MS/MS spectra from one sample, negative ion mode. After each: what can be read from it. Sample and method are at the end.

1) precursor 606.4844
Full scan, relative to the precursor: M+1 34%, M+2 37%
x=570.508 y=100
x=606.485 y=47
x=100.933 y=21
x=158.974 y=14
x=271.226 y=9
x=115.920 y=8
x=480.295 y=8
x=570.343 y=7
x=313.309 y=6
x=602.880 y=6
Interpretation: C34H69ClNO5-; most likely C34H69NO5 as [M+Cl]-. No structure assigned. Class: Sphingolipids. (p = 0.83). RT 409 s. CE 35.
Peak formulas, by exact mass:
- 271.226 C16H31O3-
- 313.309 C20H41O2-
- 570.508 C34H68NO5-
- 606.485 C34H69ClNO5- (precursor)

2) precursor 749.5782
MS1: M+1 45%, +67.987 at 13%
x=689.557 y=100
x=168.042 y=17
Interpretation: Tentatively the lipid PE-Cer 36:0;O2 (C38H79N2O6P, [M+CH3COO]-). (p = 0.65). RT 409 s. CE 35.
Peak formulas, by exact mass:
- 168.042 C4H11NO4P-
- 689.557 C38H78N2O6P-

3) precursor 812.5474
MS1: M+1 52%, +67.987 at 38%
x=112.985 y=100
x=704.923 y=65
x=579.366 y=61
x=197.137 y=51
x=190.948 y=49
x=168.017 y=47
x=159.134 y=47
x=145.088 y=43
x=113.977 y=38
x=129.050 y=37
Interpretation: Best ion formula, uncertain: C42H79NNaO12-. This ion alone may not settle the call. RT 410 s. CE 35.

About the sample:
Source: Homo sapiens
Acquired on: Obitrap ID-X Tribrid
Sample metadata: material: tibial bone; decomposition stage: Skeletonised; method: HILIC, negative ESI, metabolomics; clinical group: deceased body donor; time: 219 days post-mortem
Title: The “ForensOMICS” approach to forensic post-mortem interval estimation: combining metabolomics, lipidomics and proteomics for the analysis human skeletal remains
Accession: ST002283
